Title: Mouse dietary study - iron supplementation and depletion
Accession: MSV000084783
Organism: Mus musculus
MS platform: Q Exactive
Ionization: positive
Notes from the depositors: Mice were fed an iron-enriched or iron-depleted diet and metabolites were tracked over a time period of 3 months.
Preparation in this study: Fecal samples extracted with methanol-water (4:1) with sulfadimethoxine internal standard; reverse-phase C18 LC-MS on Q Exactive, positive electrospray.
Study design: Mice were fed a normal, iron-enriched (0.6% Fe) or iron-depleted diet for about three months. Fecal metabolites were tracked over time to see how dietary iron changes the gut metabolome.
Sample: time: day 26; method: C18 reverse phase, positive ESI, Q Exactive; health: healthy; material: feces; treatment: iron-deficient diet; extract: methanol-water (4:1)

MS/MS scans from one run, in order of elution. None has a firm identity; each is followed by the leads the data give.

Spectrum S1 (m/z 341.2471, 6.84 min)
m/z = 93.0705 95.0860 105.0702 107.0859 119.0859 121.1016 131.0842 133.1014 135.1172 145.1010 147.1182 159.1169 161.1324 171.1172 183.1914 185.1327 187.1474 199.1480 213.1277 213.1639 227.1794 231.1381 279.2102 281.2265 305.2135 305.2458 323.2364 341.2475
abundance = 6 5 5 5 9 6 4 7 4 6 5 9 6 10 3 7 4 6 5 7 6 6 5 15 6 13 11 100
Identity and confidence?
Ion C23H33O2+, likely [M+H-2H2O]+ of C23H36O4; structure open. Likely class: Steroids and steroid derivatives. Confidence 0.82.
Assigned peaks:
- 93.0705 = C7H9+
- 95.0860 = C7H11+
- 105.0702 = C8H9+
- 107.0859 = C8H11+
- 119.0859 = C9H11+
- 121.1016 = C9H13+
- 133.1014 = C10H13+
- 135.1172 = C10H15+
- 145.1010 = C11H13+
- 159.1169 = C12H15+
- 161.1324 = C12H17+
- 171.1172 = C13H15+
- 185.1327 = C14H17+
- 187.1474 = C14H19+
- 199.1480 = C15H19+
- 213.1277 = C15H17O+
- 213.1639 = C16H21+
- 227.1794 = C17H23+
- 231.1381 = C15H19O2+
- 279.2102 = C21H27+
- 281.2265 = C21H29+
- 341.2475 = precursor
Candidates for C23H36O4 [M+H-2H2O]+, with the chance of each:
- 0.08 CC(CC(=O)O)C1CCC2C3C=CC4CC(O)CCC4(C)C3CC(O)C12C
- 0.03 CC(CC(=O)O)C1C=CC2C3C(O)CC4CC(O)CCC4(C)C3CCC12C (in silico)
- 0.89 something else

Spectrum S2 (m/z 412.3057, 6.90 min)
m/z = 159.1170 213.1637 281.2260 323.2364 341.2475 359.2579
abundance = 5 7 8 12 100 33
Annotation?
[M+NH4]+ of C23H38O5; best candidate, uncertain: Norcholic acid, CC(CC(=O)O)C1CCC2C3C(O)CC4CC(O)CCC4(C)C3CC(O)C12C. Confidence 0.53.
Assigned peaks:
- 159.1170 = C12H15+
- 213.1637 = C16H21+
- 281.2260 = C21H29+
- 341.2475 = C23H33O2+
- 359.2579 = C23H35O3+
Candidates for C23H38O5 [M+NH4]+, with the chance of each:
- 0.53 Norcholic acid, CC(CC(=O)O)C1CCC2C3C(O)CC4CC(O)CCC4(C)C3CC(O)C12C
- 0.08 CC(CCC(=O)O)C1CCC2C1C(O)CC1C2C(O)CC2CC(O)CCC21C
- 0.05 CC(CCC(=O)O)C1CCC2C3C(O)CC4CC(O)CCC4C3CC(O)C12C
- 0.04 Noravicholic acid, CC(CC(=O)O)C1C(O)CC2C3C(O)CC4CC(O)CCC4(C)C3CCC21C
- 0.04 CC(CCC(=O)O)C1C(O)CC2C1CCC1C2C(O)CC2CC(O)CCC21C
- 0.26 something else

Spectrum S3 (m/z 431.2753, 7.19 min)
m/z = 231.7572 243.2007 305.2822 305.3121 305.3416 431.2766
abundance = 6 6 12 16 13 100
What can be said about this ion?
Tentative composition C24H40NaO5+. Another ion of the same compound would help confirm this.

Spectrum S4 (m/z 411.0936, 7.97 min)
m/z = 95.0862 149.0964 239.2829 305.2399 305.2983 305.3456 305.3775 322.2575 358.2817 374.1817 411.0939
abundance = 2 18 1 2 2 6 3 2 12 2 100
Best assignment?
Low-mass fragments fit 149.0964 C10H13O+, 95.0862 C7H11+. No confident formula. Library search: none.

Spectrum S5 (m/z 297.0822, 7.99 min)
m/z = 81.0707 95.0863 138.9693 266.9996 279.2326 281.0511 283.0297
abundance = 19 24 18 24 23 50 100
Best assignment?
Likely metal adduct ion. This scan alone may not settle the call. Confidence 0.78.

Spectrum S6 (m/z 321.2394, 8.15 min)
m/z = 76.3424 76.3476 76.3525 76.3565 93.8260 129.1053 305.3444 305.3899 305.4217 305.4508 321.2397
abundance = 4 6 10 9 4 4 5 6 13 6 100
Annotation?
Ion formula C18H34NaO3+; adduct and structure open. Another ion of the same compound would help confirm this.

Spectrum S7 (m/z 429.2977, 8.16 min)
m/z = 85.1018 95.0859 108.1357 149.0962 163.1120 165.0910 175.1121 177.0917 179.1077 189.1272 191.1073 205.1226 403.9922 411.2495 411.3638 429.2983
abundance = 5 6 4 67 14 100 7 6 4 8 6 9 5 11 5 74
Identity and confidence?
Candidate ion formulas, none certain: C25H42NaO4+ (score 0.53, explains 75%). Top candidate: [M+Na]+ of C25H42O4. Under C25H42NaO4+: peaks explained: 205.1226 C13H17O2+, 191.1073 C12H15O2+, 189.1272 C13H17O+, 179.1077 C11H15O2+, 177.0917 C11H13O2+, 175.1121 C12H15O+, 165.0910 C10H13O2+, 163.1120 C11H15O+, 149.0962 C10H13O+, 95.0859 C7H11+, 85.1018 C6H13+. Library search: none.

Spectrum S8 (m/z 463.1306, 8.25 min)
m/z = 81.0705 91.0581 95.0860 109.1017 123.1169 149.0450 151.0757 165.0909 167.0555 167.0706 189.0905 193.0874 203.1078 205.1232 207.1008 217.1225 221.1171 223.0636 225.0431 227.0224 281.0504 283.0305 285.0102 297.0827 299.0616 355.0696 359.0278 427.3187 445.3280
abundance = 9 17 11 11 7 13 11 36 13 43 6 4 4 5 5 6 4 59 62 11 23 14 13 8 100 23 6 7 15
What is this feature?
Low-mass fragments fit 167.0706 C9H11O3+, 151.0757 C9H11O2+, 149.0450 C5H9O5+, 123.1169 C9H15+, 109.1017 C8H13+, 95.0860 C7H11+, 81.0705 C6H9+. No confident formula. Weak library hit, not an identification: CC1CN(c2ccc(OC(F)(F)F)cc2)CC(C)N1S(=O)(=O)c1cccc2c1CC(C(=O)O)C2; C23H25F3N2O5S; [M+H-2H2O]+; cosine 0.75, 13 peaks.

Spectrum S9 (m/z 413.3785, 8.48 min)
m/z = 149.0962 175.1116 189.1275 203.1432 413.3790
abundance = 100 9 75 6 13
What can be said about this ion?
Tentatively alpha-Tocopherol, Cc1c(C)c2c(c(C)c1O)CCC(C)(CCCC(C)CCCC(C)CCCC(C)C)O2 or a related isomer (C29H50O2, [M+H-H2O]+). Confidence 0.62.
Assigned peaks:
- 149.0962 = C10H13O+
- 175.1116 = C12H15O+
- 189.1275 = C13H17O+
- 203.1432 = C14H19O+
- 413.3790 = precursor
Candidates, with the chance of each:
- 0.62 alpha-Tocopherol, Cc1c(C)c2c(c(C)c1O)CCC(C)(CCCC(C)CCCC(C)CCCC(C)C)O2 as [M+H-H2O]+
- 0.04 2,5,7,8-tetramethyl-2-(4,8,12-trimethyltridecyl)chromene, Cc1cc(C)c2c(c1C)OC(C)(CCCC(C)CCCC(C)CCCC(C)C)C=C2 as [M+H]+ (in silico)
- 0.03 2-hexadecyl-2,5,7,8-tetramethyl-3,4-dihydrochromen-6-ol, CCCCCCCCCCCCCCCCC1(C)CCc2c(C)c(O)c(C)c(C)c2O1 as [M+H-H2O]+
- 0.03 Cc1cc(C)c2c(c1C)OC(C)(CCCC(C)CCCC(C)CCCC(C)C)C(O)C2 as [M+H-H2O]+
- 0.03 Cc1c(C)c2c(c(C)c1O)CC(C)(CCCC(C)CCCC(C)CCCC(C)C)OC2 as [M+H-H2O]+
- 0.25 something else

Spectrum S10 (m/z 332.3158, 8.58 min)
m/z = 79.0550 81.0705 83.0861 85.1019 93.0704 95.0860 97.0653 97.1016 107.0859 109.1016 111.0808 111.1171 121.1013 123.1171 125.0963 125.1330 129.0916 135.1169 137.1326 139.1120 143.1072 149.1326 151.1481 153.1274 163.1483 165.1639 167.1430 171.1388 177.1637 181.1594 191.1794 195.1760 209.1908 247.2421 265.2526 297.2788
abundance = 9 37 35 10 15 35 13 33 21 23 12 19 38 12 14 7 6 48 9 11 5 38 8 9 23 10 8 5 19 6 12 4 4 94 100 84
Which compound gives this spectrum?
Tentatively methyl 11-hydroxyoctadecanoate, CCCCCCCC(O)CCCCCCCCCC(=O)OC or a related isomer (C19H38O3, [M+NH4]+). Confidence 0.51.
Assigned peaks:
- 79.0550 = C6H7+
- 81.0705 = C6H9+
- 83.0861 = C6H11+
- 85.1019 = C6H13+
- 93.0704 = C7H9+
- 95.0860 = C7H11+
- 97.0653 = C6H9O+
- 97.1016 = C7H13+
- 107.0859 = C8H11+
- 109.1016 = C8H13+
- 111.0808 = C7H11O+
- 111.1171 = C8H15+
- 121.1013 = C9H13+
- 123.1171 = C9H15+
- 125.0963 = C8H13O+
- 125.1330 = C9H17+
- 129.0916 = C7H13O2+
- 135.1169 = C10H15+
- 137.1326 = C10H17+
- 139.1120 = C9H15O+
- 143.1072 = C8H15O2+
- 149.1326 = C11H17+
- 151.1481 = C11H19+
- 153.1274 = C10H17O+
- 163.1483 = C12H19+
- 165.1639 = C12H21+
- 167.1430 = C11H19O+
- 171.1388 = C10H19O2+
- 177.1637 = C13H21+
- 181.1594 = C12H21O+
- 247.2421 = C18H31+
- 265.2526 = C18H33O+
- 297.2788 = C19H37O2+
Candidates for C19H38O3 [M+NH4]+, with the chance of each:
- 0.14 Methyl 12-hydroxyoctadecanoate, CCCCCCC(O)CCCCCCCCCCC(=O)OC
- 0.10 methyl 10-hydroxyoctadecanoate, CCCCCCCCC(O)CCCCCCCCC(=O)OC
- 0.08 methyl (9R)-9-hydroxyoctadecanoate, CCCCCCCCCC(O)CCCCCCCC(=O)OC
- 0.07 methyl 11-hydroxyoctadecanoate, CCCCCCCC(O)CCCCCCCCCC(=O)OC
- 0.03 methyl 13-hydroxyoctadecanoate, CCCCCC(O)CCCCCCCCCCCC(=O)OC
- 0.58 something else

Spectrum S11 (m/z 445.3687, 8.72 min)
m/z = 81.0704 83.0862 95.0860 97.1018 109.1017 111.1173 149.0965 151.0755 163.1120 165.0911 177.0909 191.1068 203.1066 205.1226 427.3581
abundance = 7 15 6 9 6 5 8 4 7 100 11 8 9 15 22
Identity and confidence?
Ion C29H49O3+, likely [M+H]+ of C29H48O3; structure open. Confidence 0.73.
Assigned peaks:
- 81.0704 = C6H9+
- 83.0862 = C6H11+
- 95.0860 = C7H11+
- 97.1018 = C7H13+
- 109.1017 = C8H13+
- 111.1173 = C8H15+
- 149.0965 = C10H13O+
- 151.0755 = C9H11O2+
- 163.1120 = C11H15O+
- 165.0911 = C10H13O2+
- 177.0909 = C11H13O2+
- 191.1068 = C12H15O2+
- 203.1066 = C13H15O2+
- 205.1226 = C13H17O2+
- 427.3581 = C29H47O2+
Candidates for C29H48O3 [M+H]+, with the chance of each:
- 0.09 Cc1c(C)c2c(c(C)c1O)CC(=O)C(C)(CCCC(C)CCCC(C)CCCC(C)C)O2
- 0.07 Cc1c(C)c2c(c(C)c1O)CCC(C)(CCCC(C)CCCC(C)CCCC1(C)CO1)O2 (in silico)
- 0.03 Cc1c(C)c2c(c(C)c1O)CCC(C)(CCCC(C)CCCC(C)CCC1OC1(C)C)O2 (in silico)
- 0.81 something else

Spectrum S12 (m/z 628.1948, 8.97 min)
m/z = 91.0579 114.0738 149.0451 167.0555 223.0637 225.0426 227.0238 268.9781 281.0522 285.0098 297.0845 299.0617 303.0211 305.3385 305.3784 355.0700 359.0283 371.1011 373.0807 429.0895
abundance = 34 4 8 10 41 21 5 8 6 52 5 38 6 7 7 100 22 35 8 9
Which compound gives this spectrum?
Likely siloxane background ion. Confidence 0.95.

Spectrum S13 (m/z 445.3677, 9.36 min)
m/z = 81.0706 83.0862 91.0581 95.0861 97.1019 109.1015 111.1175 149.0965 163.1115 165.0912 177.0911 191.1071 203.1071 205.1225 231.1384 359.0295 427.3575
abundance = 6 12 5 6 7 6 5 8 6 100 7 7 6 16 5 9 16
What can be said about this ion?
Ion C29H49O3+, likely [M+H]+ of C29H48O3; structure open. Confidence 0.72.
Assigned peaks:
- 81.0706 = C6H9+
- 83.0862 = C6H11+
- 95.0861 = C7H11+
- 97.1019 = C7H13+
- 109.1015 = C8H13+
- 111.1175 = C8H15+
- 149.0965 = C10H13O+
- 163.1115 = C11H15O+
- 165.0912 = C10H13O2+
- 177.0911 = C11H13O2+
- 191.1071 = C12H15O2+
- 203.1071 = C13H15O2+
- 205.1225 = C13H17O2+
- 231.1384 = C15H19O2+
- 427.3575 = C29H47O2+
Candidates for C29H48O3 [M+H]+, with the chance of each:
- 0.09 Cc1c(C)c2c(c(C)c1O)CC(=O)C(C)(CCCC(C)CCCC(C)CCCC(C)C)O2
- 0.07 Cc1c(C)c2c(c(C)c1O)CCC(C)(CCCC(C)CCCC(C)CCCC1(C)CO1)O2 (in silico)
- 0.03 Cc1c(C)c2c(c(C)c1O)CCC(C)(CCCC(C)CCCC(C)CCC1OC1(C)C)O2 (in silico)
- 0.81 something else
